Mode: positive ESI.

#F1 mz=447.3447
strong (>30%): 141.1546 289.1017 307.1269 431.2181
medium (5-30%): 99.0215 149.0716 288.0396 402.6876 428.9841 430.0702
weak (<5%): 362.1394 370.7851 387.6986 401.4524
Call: Best ion formula, uncertain: C28H47O4+. A better scan would help confirm this. Some main peaks are unassigned, so the spectrum may be mixed. RT 1.3 min.

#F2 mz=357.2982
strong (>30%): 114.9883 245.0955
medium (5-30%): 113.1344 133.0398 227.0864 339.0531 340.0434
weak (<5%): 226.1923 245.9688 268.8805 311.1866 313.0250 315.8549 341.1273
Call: Best ion formula, uncertain: C21H41O4+. A better scan would help confirm this. Some main peaks are unassigned, so the spectrum may be mixed. RT 1.4 min.

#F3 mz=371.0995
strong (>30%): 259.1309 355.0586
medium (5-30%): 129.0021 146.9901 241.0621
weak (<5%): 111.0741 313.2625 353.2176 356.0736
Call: Reads as siloxane background ion. A better scan would help confirm this. RT 1.4 min.

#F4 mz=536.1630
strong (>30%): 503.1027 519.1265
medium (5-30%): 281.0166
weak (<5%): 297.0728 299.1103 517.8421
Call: Reads as siloxane background ion. A better scan would help confirm this. RT 1.4 min.

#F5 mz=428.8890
strong (>30%): 98.9840 208.9524 [C3H8Cl2O4P+]
medium (5-30%): 149.0444 318.9221 341.0164 359.0276
weak (<5%): 164.9198 167.0553 225.0419
Call: [M+H]+ of C9H15Cl6O4P; probably Tris(1,3-dichloro-2-propyl) phosphate, O=P(OC(CCl)CCl)(OC(CCl)CCl)OC(CCl)CCl or a near isomer. Likely class: Organic phosphoric acids and derivatives. RT 1.4 min.
Ranked candidates for C9H15Cl6O4P [M+H]+: 0.40 Tris(1,3-dichloro-2-propyl) phosphate, O=P(OC(CCl)CCl)(OC(CCl)CCl)OC(CCl)CCl; 0.60 something else

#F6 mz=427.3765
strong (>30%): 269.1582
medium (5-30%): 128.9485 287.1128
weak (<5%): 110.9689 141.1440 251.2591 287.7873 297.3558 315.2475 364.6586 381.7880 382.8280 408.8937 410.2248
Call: Composition C26H51O4+; not identified further. A better scan would help confirm this. Some main peaks are unassigned, so the spectrum may be mixed. RT 1.5 min.

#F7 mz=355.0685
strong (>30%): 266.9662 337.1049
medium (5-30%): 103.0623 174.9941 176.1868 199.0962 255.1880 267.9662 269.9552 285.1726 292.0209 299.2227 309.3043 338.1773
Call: Reads as siloxane background ion. A better scan would help confirm this. RT 1.6 min.

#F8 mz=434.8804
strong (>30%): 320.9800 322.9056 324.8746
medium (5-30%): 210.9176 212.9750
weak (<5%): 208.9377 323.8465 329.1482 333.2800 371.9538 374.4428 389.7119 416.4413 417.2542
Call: Reads as inorganic or metal-containing ion. RT 1.7 min.

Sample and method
Organism: Mus musculus
Instrument: LTQ Orbitrap Velos
Run details: time: 6 days; treatment: wild-type West Nile virus; method: LC-MS/MS lipidomics, positive mode, C18 150 mm; extract: MPLEx chloroform/methanol, lipid phase; material: brain cortex; strain: C57BL/6J
Title: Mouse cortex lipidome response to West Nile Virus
